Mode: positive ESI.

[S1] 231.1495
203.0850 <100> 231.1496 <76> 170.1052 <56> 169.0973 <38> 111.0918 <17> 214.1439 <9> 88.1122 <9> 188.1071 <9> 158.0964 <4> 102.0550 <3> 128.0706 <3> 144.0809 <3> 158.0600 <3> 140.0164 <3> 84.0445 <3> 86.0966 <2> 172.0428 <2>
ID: Fragments with one fitting formula: 111.0918 C6H11N2+. No formula scored well. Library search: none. Elutes at 224 s.

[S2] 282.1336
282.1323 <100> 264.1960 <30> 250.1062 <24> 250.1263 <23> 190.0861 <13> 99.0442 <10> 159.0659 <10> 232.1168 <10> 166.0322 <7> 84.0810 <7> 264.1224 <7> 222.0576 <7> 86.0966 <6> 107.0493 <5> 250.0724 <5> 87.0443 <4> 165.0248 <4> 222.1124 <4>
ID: Losses from the precursor: H2O to 264.1224, C2H4O2 to 222.1124. Fragments with one fitting formula: 107.0493 C7H7O+, 99.0442 C5H7O2+, 87.0443 C4H7O2+, 86.0966 C5H12N+, 84.0810 C5H10N+. Commonly read as 86.0966 (leucine or isoleucine immonium), 84.0810 (lysine or pipecolate immonium), though other structures fit. No formula scored well. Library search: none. Elutes at 226 s.

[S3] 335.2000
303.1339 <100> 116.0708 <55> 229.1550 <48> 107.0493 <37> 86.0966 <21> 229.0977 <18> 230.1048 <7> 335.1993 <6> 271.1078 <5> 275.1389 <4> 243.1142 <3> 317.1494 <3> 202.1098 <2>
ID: Fragments with one fitting formula: 116.0708 C5H10NO2+, 107.0493 C7H7O+, 86.0966 C5H12N+. Commonly read as 86.0966 (leucine or isoleucine immonium), though other structures fit. No formula scored well. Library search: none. Elutes at 229 s.

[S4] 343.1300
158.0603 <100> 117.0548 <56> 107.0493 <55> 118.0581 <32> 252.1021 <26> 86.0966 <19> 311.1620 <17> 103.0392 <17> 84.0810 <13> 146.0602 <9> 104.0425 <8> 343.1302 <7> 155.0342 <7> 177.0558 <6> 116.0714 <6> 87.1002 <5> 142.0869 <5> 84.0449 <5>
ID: Fragments with one fitting formula: 155.0342 C7H7O4+, 142.0869 C7H12NO2+, 117.0548 C5H9O3+, 107.0493 C7H7O+, 103.0392 C4H7O3+, 86.0966 C5H12N+, 84.0810 C5H10N+, 84.0449 C4H6NO+. Commonly read as 86.0966 (leucine or isoleucine immonium), though other structures fit. No formula scored well. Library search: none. Elutes at 230 s.

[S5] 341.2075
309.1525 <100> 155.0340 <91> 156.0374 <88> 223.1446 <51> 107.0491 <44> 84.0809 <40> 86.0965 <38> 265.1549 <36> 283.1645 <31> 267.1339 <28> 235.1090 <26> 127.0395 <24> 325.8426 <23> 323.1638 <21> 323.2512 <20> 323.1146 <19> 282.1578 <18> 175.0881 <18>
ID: Fragments with one fitting formula: 155.0340 C7H7O4+, 127.0395 C6H7O3+, 107.0491 C7H7O+, 86.0965 C5H12N+, 84.0809 C5H10N+. Commonly read as 86.0965 (leucine or isoleucine immonium), 84.0809 (lysine or pipecolate immonium), though other structures fit. No formula scored well. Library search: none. Elutes at 231 s.

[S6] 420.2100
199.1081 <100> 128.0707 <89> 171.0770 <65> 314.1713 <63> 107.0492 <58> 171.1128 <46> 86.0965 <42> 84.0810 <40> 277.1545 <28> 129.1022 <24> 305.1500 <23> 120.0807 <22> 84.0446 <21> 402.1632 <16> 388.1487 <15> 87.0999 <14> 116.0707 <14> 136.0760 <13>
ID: Fragments with one fitting formula: 171.1128 C8H15N2O2+, 171.0770 C7H11N2O3+, 136.0760 C8H10NO+, 129.1022 C6H13N2O+, 128.0707 C6H10NO2+, 120.0807 C8H10N+, 116.0707 C5H10NO2+, 107.0492 C7H7O+, 86.0965 C5H12N+, 84.0810 C5H10N+, 84.0446 C4H6NO+. Commonly read as 120.0807 (phenylalanine immonium), 86.0965 (leucine or isoleucine immonium), 84.0810 (lysine or pipecolate immonium), though other structures fit. No formula scored well. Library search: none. Elutes at 233 s.

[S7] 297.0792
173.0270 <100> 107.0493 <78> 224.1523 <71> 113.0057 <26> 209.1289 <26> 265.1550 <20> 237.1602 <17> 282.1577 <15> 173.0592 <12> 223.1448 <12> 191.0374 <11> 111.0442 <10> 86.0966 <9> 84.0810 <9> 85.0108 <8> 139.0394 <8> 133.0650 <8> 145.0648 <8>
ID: Fragments with one fitting formula: 139.0394 C7H7O3+, 111.0442 C6H7O2+, 107.0493 C7H7O+, 86.0966 C5H12N+, 84.0810 C5H10N+. No formula scored well. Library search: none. Elutes at 234 s.

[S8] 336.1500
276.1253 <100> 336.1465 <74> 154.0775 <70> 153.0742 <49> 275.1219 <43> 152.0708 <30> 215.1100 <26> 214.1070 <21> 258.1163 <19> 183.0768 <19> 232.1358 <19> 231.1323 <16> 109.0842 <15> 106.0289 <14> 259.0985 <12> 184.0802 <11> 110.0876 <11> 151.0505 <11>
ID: No formula scored well. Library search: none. Elutes at 234 s.

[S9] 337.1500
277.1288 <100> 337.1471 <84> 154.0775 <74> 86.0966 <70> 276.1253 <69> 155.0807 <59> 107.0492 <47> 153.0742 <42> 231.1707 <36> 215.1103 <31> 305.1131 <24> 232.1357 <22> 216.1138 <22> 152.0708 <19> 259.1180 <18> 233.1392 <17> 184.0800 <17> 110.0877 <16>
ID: Losses from the precursor: C2H4O2 to 277.1288. Fragments with one fitting formula: 152.0708 C8H10NO2+, 107.0492 C7H7O+, 86.0966 C5H12N+. Commonly read as 86.0966 (leucine or isoleucine immonium), though other structures fit. No formula scored well. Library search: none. Elutes at 235 s.

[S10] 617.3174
89.0599 <100> [C4H9O2+] 133.0858 <88> [C6H13O3+] 86.0968 <84> [C5H12N+] 503.3071 <76> 84.0811 <69> [C5H10N+] 520.3310 <55> 129.1026 <47> [C6H13N2O+] 168.1021 <27> [C9H14NO2+] 402.1504 <27> 385.2455 <15> 84.0447 <14> [C4H6NO+] 202.0871 <13> [C12H12NO2+] 201.1235 <13> [C9H17N2O3+] 177.1131 <12> [C8H17O4+] 116.0712 <12> [C5H10NO2+] 416.1635 <11> 85.0843 <11> 267.1361 <11>
ID: Tentative composition C22H53N2O15S+. This ion alone may not settle the call. (p = 0.73). Elutes at 235 s.

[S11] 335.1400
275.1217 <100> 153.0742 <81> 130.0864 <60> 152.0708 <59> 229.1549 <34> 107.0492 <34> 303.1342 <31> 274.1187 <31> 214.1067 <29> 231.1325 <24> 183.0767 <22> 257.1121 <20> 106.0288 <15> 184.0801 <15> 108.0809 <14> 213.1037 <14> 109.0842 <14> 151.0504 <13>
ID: Fragments with one fitting formula: 152.0708 C8H10NO2+, 130.0864 C6H12NO2+, 108.0809 C7H10N+, 107.0492 C7H7O+. No formula scored well. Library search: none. Elutes at 236 s.

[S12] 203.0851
169.0974 <100> [C8H13N2O2+] 203.0853 <94> [C8H15N2O2S+ precursor] 170.1051 <60> 111.0918 <32> [C6H11N2+] 147.0806 <15> 157.0650 <12> 185.0599 <11> 175.0755 <9> 161.0793 <9> 128.0706 <7> [C6H10NO2+] 145.0649 <6> 129.0184 <5> 171.1037 <4> 111.0441 <4> 133.0650 <4> 121.0286 <3> 107.0494 <3> 125.0599 <3>
ID: Tentative composition C8H15N2O2S+. (p = 0.72). Elutes at 236 s.

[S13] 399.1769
367.1504 <100> [C17H23N2O7+] 332.1131 <96> [C17H18NO6+] 399.1752 <54> [C18H27N2O8+ precursor] 323.1605 <45> [C16H23N2O5+] 307.1289 <36> [C15H19N2O5+] 306.1337 <32> [C16H20NO5+] 335.1237 <29> [C16H19N2O6+] 305.1494 <28> [C16H21N2O4+] 116.0707 <21> [C5H10NO2+] 350.1240 <21> [C17H20NO7+] 231.1002 <21> 282.8609 <20> 289.1183 <19> [C15H17N2O4+] 283.8645 <18> 117.0742 <17> 280.8631 <15> 273.1238 <14> [C15H17N2O3+] 364.1410 <14> [C18H22NO7+]
ID: Tentative composition C18H27N2O8+. (p = 0.51). Elutes at 237 s.

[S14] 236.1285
204.1022 <100> [C12H14NO2+] 236.1283 <24> [C13H18NO3+ precursor] 159.0654 <13> 176.1071 <8> [C11H14NO+] 147.0681 <4>
ID: Ion C13H18NO3+, likely [M+H]+ of C13H17NO3; structure open. (p = 0.87). Elutes at 238 s.

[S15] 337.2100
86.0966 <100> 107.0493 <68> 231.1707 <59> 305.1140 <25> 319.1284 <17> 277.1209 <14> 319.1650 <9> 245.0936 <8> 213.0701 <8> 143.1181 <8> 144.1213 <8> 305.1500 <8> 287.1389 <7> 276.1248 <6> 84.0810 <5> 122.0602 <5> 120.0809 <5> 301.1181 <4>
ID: Fragments with one fitting formula: 143.1181 C7H15N2O+, 107.0493 C7H7O+, 86.0966 C5H12N+, 84.0810 C5H10N+. Commonly read as 86.0966 (leucine or isoleucine immonium), though other structures fit. No formula scored well. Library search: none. Elutes at 238 s.

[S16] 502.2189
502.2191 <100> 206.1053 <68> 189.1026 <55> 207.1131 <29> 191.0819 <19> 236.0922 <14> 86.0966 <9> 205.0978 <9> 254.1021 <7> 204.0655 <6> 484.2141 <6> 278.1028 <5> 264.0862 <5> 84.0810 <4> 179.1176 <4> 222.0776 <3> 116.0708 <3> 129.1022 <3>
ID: Fragments with one fitting formula: 86.0966 C5H12N+, 84.0810 C5H10N+. Tentative formulas, best first: C25H32N3O8+, score 0.36. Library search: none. Elutes at 239 s.

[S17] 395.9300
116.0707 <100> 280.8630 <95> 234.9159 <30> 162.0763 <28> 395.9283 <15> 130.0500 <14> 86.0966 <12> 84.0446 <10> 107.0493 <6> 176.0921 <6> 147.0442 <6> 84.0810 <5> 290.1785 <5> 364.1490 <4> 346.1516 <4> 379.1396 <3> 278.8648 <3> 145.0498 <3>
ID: Fragments with one fitting formula: 162.0763 C6H12NO4+, 130.0500 C5H8NO3+, 116.0707 C5H10NO2+, 107.0493 C7H7O+, 86.0966 C5H12N+, 84.0810 C5H10N+, 84.0446 C4H6NO+. No formula scored well. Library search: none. Elutes at 240 s.

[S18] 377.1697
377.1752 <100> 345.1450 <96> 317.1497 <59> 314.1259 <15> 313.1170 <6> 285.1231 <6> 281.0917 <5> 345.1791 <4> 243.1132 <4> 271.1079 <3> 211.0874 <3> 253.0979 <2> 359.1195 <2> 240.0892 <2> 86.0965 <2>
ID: Losses from the precursor: C2H4O2 to 317.1497. Tentative formulas, best first: C19H25N2O6+, score 0.17. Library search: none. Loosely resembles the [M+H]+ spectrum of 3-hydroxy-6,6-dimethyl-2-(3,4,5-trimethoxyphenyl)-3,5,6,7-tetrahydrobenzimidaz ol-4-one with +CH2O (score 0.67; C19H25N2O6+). Elutes at 242 s.

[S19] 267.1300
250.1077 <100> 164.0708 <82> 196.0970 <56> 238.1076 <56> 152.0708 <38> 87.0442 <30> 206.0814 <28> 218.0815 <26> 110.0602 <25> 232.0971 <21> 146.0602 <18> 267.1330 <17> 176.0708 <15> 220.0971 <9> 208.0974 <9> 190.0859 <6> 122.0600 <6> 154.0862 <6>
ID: Fragments with one fitting formula: 154.0862 C8H12NO2+, 110.0602 C6H8NO+, 87.0442 C4H7O2+. No formula scored well. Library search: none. Elutes at 242 s.

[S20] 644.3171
89.0599 <100> [C4H9O2+] 133.0861 <75> [C6H13O3+] 547.3330 <38> [C24H51O13+] 177.1123 <21> [C8H17O4+] 564.3596 <14> 87.0442 <11> [C4H7O2+] 221.1387 <5> [C10H21O5+] 131.0705 <4> [C6H11O3+] 175.0967 <3> 283.1753 <3> 309.1905 <2> 503.3058 <2>
ID: Tentatively O=S(=O)(O)OCCOCCOCCOCCOCCOCCOCCOCCOCCOCCOCCOCCO (C24H50O16S, [M+NH4]+). (p = 0.64). Elutes at 245 s.
Structure candidates for C24H50O16S [M+NH4]+, most likely first: O=S(=O)(O)OCCOCCOCCOCCOCCOCCOCCOCCOCCOCCOCCOCCO, p=64% | not listed, p=36%

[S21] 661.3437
89.0599 <100> [C4H9O2+] 133.0861 <76> [C6H13O3+] 547.3333 <61> 564.3599 <57> 177.1124 <22> [C8H17O4+] 87.0443 <10> [C4H7O2+] 221.1392 <4> [C10H21O5+] 131.0707 <4> [C6H11O3+] 175.0969 <3> 86.0965 <2> 283.1741 <2> 503.3086 <2> 309.1904 <2>
ID: Tentative composition C24H57N2O16S+. This ion alone may not settle the call. (p = 0.76). Elutes at 245 s.

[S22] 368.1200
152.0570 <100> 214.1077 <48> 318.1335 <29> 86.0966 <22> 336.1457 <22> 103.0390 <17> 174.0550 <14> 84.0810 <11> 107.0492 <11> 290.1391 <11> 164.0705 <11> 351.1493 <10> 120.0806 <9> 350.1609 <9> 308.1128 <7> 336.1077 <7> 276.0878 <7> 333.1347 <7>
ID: Fragments with one fitting formula: 120.0806 C8H10N+, 107.0492 C7H7O+, 103.0390 C4H7O3+, 86.0966 C5H12N+, 84.0810 C5H10N+. Commonly read as 86.0966 (leucine or isoleucine immonium), though other structures fit. No formula scored well. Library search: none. Elutes at 247 s.

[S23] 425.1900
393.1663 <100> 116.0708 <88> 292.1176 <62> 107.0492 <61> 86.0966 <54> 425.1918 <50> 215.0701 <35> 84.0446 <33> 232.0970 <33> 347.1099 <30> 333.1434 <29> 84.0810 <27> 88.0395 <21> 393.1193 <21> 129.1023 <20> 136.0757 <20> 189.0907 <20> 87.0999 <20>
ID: Fragments with one fitting formula: 136.0757 C8H10NO+, 129.1023 C6H13N2O+, 116.0708 C5H10NO2+, 107.0492 C7H7O+, 88.0395 C3H6NO2+, 86.0966 C5H12N+, 84.0810 C5H10N+, 84.0446 C4H6NO+. Commonly read as 136.0757 (tyrosine immonium), 86.0966 (leucine or isoleucine immonium), 84.0810 (lysine or pipecolate immonium), though other structures fit. Tentative formulas, best first: C19H26N6NaO4+, score 0.44. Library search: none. Elutes at 248 s.

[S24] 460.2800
99.0442 <100> [C5H7O2+] 89.0598 <16> 117.0548 <14> [C5H9O3+] 195.1231 <12> 86.0966 <11> [C5H12N+] 249.1335 <11> 416.1580 <10> 84.0810 <9> [C5H10N+] 133.0860 <8> 161.0813 <8> 302.1498 <7> [C12H26NNaO4P+] 129.1024 <6> 107.0493 <5> [C7H7O+] 84.0446 <4> [C4H6NO+] 407.1351 <4> 116.0707 <4> 85.0841 <3> 357.0932 <3>
ID: Tentative composition C21H44NNaO6P+. This spectrum alone may not be enough to confirm it. (p = 0.65). Elutes at 249 s.

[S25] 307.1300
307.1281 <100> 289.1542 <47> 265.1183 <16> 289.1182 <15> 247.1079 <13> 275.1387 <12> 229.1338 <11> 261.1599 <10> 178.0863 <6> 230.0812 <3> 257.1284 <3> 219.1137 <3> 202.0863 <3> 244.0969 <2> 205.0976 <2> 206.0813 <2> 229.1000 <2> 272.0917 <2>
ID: Tentative composition C15H19N2O5+. Elutes at 250 s.

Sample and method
Source given for the study: environmental samples
MS platform: Q Exactive
Preparation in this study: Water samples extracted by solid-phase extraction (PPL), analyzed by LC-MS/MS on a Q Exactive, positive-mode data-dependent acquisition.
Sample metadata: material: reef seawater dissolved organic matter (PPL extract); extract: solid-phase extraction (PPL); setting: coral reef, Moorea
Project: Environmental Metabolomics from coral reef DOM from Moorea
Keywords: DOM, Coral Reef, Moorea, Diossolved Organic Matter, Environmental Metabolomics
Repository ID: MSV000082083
